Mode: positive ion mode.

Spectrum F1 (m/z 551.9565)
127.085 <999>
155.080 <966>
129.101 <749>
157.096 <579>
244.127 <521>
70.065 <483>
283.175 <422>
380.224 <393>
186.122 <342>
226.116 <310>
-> Fragments with one fitting formula: 70.065 C4H8N+. Possible markers: 70.065 (proline immonium). No formula scored well. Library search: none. It comes off at 2.5 min.

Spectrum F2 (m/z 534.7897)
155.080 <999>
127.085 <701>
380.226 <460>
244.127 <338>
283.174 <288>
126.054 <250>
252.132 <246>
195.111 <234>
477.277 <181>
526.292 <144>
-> No formula scored well. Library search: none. It comes off at 2.5 min.

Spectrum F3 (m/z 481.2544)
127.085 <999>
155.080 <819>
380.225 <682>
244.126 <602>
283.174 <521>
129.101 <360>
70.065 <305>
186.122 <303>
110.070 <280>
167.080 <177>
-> Fragments with one fitting formula: 70.065 C4H8N+. Possible markers: 70.065 (proline immonium). No formula scored well. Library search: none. It comes off at 2.6 min.

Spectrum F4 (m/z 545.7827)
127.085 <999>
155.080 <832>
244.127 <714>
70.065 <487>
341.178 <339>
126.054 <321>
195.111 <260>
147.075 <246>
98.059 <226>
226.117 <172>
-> Fragments with one fitting formula: 147.075 C5H11N2O3+, 70.065 C4H8N+. Possible markers: 70.065 (proline immonium). No formula scored well. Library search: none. It comes off at 2.6 min.

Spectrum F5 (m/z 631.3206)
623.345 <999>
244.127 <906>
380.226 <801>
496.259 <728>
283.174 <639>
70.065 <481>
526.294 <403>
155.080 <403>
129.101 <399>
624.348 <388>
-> Fragments with one fitting formula: 70.065 C4H8N+. Possible markers: 70.065 (proline immonium). No formula scored well. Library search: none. It comes off at 2.6 min.

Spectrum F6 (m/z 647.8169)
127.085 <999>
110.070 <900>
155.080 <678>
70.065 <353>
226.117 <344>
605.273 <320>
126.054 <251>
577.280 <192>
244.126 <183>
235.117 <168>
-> Fragments with one fitting formula: 70.065 C4H8N+. Possible markers: 70.065 (proline immonium). No formula scored well. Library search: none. It comes off at 2.6 min.

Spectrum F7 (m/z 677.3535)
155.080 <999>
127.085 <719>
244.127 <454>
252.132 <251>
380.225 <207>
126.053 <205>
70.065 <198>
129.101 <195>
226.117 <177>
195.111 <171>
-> Fragments with one fitting formula: 70.065 C4H8N+. Possible markers: 70.065 (proline immonium). No formula scored well. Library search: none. It comes off at 2.7 min.

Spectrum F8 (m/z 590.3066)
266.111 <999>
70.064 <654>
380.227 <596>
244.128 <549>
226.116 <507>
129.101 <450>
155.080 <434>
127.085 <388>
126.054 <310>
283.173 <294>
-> Fragments with one fitting formula: 70.064 C4H8N+. Possible markers: 70.064 (proline immonium). No formula scored well. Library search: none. It comes off at 2.9 min.

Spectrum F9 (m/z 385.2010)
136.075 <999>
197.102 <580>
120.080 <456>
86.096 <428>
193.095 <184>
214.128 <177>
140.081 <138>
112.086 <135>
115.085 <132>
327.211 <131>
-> Fragments with one fitting formula: 120.080 C8H10N+, 115.085 C5H11N2O+, 86.096 C5H12N+. Possible markers: 120.080 (phenylalanine immonium), 86.096 (leucine or isoleucine immonium). No formula scored well. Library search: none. It comes off at 3.1 min.

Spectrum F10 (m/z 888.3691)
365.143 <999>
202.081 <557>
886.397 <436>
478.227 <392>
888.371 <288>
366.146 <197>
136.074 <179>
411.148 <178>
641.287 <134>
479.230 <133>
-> Likely formula C39H53N9O15 ([M+H]+, ion C39H54N9O15+). Estimated probability 0.81. It comes off at 3.1 min.
Possible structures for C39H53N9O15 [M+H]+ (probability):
CC(C)CC(NC(=O)C(Cc1ccc(O)cc1)NC(=O)C(CC(N)=O)NC(=O)C(N)CO)C(=O)NC(Cc1ccc(O)cc1)C(=O)NC(CC(=O)O)C(=O)NC(CC(N)=O)C(=O)O (in silico) (0.15)
none of these (0.85)
Annotated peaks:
136.074 = C8H10NO+
202.081 = C7H12N3O4+
888.371 = precursor

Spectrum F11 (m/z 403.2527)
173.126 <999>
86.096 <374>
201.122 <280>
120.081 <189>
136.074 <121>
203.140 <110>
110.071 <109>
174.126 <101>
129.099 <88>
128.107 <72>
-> Fragments with one fitting formula: 120.081 C8H10N+, 86.096 C5H12N+. Possible markers: 120.081 (phenylalanine immonium), 86.096 (leucine or isoleucine immonium). No formula scored well. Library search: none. It comes off at 3.1 min.

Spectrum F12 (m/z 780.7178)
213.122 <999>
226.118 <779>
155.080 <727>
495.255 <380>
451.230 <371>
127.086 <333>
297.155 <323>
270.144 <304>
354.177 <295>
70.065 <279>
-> Fragments with one fitting formula: 70.065 C4H8N+. Possible markers: 70.065 (proline immonium). No formula scored well. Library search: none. It comes off at 3.1 min.

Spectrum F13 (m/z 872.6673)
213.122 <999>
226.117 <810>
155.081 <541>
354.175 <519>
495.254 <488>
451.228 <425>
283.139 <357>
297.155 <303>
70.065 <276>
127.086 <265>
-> Fragments with one fitting formula: 70.065 C4H8N+. Possible markers: 70.065 (proline immonium). No formula scored well. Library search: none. It comes off at 3.1 min.

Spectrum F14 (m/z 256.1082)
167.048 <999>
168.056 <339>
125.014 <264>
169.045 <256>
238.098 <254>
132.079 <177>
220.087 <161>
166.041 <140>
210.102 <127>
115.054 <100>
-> Tentative composition C13H19ClNO2+. This ion alone may not settle the call. Estimated probability 0.88. It comes off at 3.2 min.
Annotated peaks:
115.054 = C9H7+
125.014 = C7H6Cl+
132.079 = C9H10N+
166.041 = C9H9ClN+ (loss of C4H10O2)
168.056 = C9H11ClN+ (loss of C4H8O2)
210.102 = C12H17ClN+ (loss of CH2O2)
220.087 = C13H15ClN+ (loss of 2 H2O)
238.098 = C13H17ClNO+ (loss of H2O)

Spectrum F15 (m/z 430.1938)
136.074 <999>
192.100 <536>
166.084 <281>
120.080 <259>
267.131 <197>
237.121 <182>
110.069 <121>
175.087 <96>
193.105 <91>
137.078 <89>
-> [M+H]+ of C22H27N3O6; probably Tyr-Thr-Phe, CC(O)C(NC(=O)C(N)Cc1ccc(O)cc1)C(=O)NC(Cc1ccccc1)C(=O)O or a near isomer. Likely class: Carboxylic acids and derivatives. Estimated probability 0.73. It comes off at 3.2 min.
Possible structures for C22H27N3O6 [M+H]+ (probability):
Tyr-Thr-Phe, CC(O)C(NC(=O)C(N)Cc1ccc(O)cc1)C(=O)NC(Cc1ccccc1)C(=O)O (0.73)
none of these (0.27)
Annotated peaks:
120.080 = C8H10N+
136.074 = C8H10NO+
175.087 = C10H11N2O+
192.100 = C11H14NO2+
267.131 = C13H19N2O4+

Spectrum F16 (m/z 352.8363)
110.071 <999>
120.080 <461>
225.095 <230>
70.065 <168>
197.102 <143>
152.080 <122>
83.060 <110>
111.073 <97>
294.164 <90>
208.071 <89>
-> Fragments with one fitting formula: 120.080 C8H10N+, 83.060 C4H7N2+, 70.065 C4H8N+. Possible markers: 120.080 (phenylalanine immonium), 70.065 (proline immonium). No formula scored well. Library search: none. It comes off at 3.3 min.

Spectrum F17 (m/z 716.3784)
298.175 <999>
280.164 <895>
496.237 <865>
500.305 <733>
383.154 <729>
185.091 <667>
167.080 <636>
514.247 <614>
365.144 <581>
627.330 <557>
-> Likely formula C31H53N7O12 ([M+H]+, ion C31H54N7O12+). Estimated probability 0.82. It comes off at 3.3 min.
Annotated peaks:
167.080 = C8H11N2O2+
185.091 = C8H13N2O3+
280.164 = C14H22N3O3+
627.330 = C28H47N6O10+ (loss of C3H7NO2)

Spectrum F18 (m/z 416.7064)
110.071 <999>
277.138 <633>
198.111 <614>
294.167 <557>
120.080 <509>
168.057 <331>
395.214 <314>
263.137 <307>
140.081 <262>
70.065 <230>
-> Fragments with one fitting formula: 70.065 C4H8N+. Possible markers: 70.065 (proline immonium). No formula scored well. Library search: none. It comes off at 3.4 min.

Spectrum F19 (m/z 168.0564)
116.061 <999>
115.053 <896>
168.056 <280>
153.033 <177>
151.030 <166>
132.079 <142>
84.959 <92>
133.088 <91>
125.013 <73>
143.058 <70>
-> Likely formula C9H10ClN ([M+H]+, ion C9H11ClN+). Likely class: Benzene and substituted derivatives. Estimated probability 0.76. It comes off at 3.4 min.
Annotated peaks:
132.079 = C9H10N+ (loss of HCl)
151.030 = C9H8Cl+ (loss of NH3)
168.056 = precursor

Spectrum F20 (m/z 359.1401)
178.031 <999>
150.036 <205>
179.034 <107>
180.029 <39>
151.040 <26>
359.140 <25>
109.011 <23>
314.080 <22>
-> [M+H]+ of C19H22N2O3S; a weak lead is CNCCN1C(=O)C(O)C(c2ccc(OC)cc2)Sc2ccccc21 or something close to it. Likely class: Benzothiazepines. Estimated probability 0.51. It comes off at 3.5 min.
Possible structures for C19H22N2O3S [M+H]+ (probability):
CNCCN1C(=O)C(O)C(c2ccc(OC)cc2)Sc2ccccc21 (0.31)
Deacetyl-O-demethyldiltiazem, CN(C)CCN1C(=O)C(O)C(c2ccc(O)cc2)Sc2ccccc21 (0.24)
none of these (0.45)
Annotated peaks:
150.036 = C8H8NS+
178.031 = C9H8NOS+
359.140 = precursor

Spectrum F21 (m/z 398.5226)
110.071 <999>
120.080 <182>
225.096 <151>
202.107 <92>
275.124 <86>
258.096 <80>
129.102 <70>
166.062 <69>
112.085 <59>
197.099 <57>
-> Fragments with one fitting formula: 120.080 C8H10N+. Possible markers: 120.080 (phenylalanine immonium). No formula scored well. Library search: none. It comes off at 3.5 min.

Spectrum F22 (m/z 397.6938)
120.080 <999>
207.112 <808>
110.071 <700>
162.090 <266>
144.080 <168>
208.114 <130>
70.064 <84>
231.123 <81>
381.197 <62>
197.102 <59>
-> Fragments with one fitting formula: 144.080 C10H10N+, 70.064 C4H8N+. No formula scored well. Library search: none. It comes off at 3.6 min.

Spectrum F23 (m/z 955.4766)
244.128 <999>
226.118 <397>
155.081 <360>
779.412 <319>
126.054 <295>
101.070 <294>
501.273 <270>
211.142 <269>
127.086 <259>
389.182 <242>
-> Fragments with one fitting formula: 101.070 C4H9N2O+. No formula scored well. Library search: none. It comes off at 3.6 min.

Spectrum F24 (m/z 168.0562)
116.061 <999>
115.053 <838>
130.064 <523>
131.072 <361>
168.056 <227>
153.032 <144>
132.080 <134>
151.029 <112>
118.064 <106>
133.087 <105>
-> Composition C9H11ClN+; not identified further. Possibly formed in the source. It comes off at 3.7 min.

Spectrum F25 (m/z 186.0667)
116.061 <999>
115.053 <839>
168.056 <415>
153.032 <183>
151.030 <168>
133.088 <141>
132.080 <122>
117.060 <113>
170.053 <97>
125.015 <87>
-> Likely formula C9H12ClNO ([M+H]+, ion C9H13ClNO+). Likely class: Benzene and substituted derivatives. Estimated probability 0.82. It comes off at 3.7 min.
Annotated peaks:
125.015 = C7H6Cl+ (loss of C2H7NO)
132.080 = C9H10N+ (loss of H3ClO)
151.030 = C9H8Cl+ (loss of H2O + NH3)
168.056 = C9H11ClN+ (loss of H2O)

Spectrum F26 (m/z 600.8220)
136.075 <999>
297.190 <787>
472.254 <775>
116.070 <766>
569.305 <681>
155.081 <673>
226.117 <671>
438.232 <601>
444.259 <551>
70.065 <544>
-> Fragments with one fitting formula: 116.070 C5H10NO2+, 70.065 C4H8N+. Possible markers: 70.065 (proline immonium). No formula scored well. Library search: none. It comes off at 3.8 min.

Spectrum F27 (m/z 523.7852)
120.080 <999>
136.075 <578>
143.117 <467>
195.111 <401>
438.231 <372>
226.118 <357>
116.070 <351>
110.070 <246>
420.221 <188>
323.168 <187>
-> Fragments with one fitting formula: 120.080 C8H10N+, 116.070 C5H10NO2+. Possible markers: 120.080 (phenylalanine immonium). No formula scored well. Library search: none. It comes off at 3.8 min.

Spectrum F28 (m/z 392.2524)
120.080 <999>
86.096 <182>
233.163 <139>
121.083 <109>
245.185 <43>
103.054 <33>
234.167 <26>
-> [M+H]+ of C21H33N3O4; a weak lead is Phe-Leu-Ile, CCC(C)C(NC(=O)C(CC(C)C)NC(=O)C(N)Cc1ccccc1)C(=O)O or something close to it. Likely class: Polypeptides. Estimated probability 0.53. It comes off at 3.9 min.
Annotated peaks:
86.096 = C5H12N+
120.080 = C8H10N+
233.163 = C14H21N2O+
245.185 = C12H25N2O3+

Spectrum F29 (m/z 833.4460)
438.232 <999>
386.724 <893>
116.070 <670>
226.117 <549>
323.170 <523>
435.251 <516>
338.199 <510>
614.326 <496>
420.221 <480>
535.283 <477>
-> Fragments with one fitting formula: 116.070 C5H10NO2+. No formula scored well. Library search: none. It comes off at 4.0 min.

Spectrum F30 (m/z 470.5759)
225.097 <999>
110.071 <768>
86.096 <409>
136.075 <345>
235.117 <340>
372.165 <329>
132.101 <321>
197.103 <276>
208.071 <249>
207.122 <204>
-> Fragments with one fitting formula: 86.096 C5H12N+. Possible markers: 86.096 (leucine or isoleucine immonium). No formula scored well. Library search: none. It comes off at 4.0 min.

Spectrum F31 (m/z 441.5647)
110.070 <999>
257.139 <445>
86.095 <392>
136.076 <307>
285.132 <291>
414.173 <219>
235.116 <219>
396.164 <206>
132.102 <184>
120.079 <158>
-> Fragments with one fitting formula: 86.095 C5H12N+. Possible markers: 86.095 (leucine or isoleucine immonium). No formula scored well. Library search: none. It comes off at 4.1 min.

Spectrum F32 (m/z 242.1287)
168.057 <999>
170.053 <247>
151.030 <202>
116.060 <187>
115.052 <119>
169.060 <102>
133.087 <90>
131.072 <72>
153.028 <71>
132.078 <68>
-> Tentatively threo-Dihydrobupropion, CC(NC(C)(C)C)C(O)c1cccc(Cl)c1 (C13H20ClNO, [M+H]+). Likely class: Benzene and substituted derivatives. Estimated probability 0.62. It comes off at 4.2 min.
Possible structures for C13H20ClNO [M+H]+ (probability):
threo-Dihydrobupropion, CC(NC(C)(C)C)C(O)c1cccc(Cl)c1 (0.62)
none of these (0.38)
Annotated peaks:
168.057 = C9H11ClN+ (loss of C4H10O)

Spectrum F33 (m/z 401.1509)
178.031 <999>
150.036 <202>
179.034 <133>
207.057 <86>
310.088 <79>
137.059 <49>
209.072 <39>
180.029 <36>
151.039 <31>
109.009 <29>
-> [M+H]+ of C21H24N2O4S, probably N-Desmethyl Diltiazem, CNCCN1C(=O)C(OC(C)=O)C(c2ccc(OC)cc2)Sc2ccccc21. Likely class: Benzothiazepines. Estimated probability 0.74. It comes off at 4.4 min.
Possible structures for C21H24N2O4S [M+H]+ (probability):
N-Desmethyl Diltiazem, CNCCN1C(=O)C(OC(C)=O)C(c2ccc(OC)cc2)Sc2ccccc21 (0.74)
none of these (0.26)
Annotated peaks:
137.059 = C8H9O2+
150.036 = C8H8NS+
178.031 = C9H8NOS+
207.057 = C10H11N2OS+
310.088 = C18H16NO2S+ (loss of C3H9NO2)

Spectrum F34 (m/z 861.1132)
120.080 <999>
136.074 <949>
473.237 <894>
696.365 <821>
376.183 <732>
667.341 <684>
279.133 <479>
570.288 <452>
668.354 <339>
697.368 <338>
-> No formula scored well. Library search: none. It comes off at 4.5 min.

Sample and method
Organism or sample type: Homo sapiens
MS platform: maXis
Time: time point 4
Material: saliva
Extract: methanol
Dataset: SEED - Saliva Metabolomics
Repository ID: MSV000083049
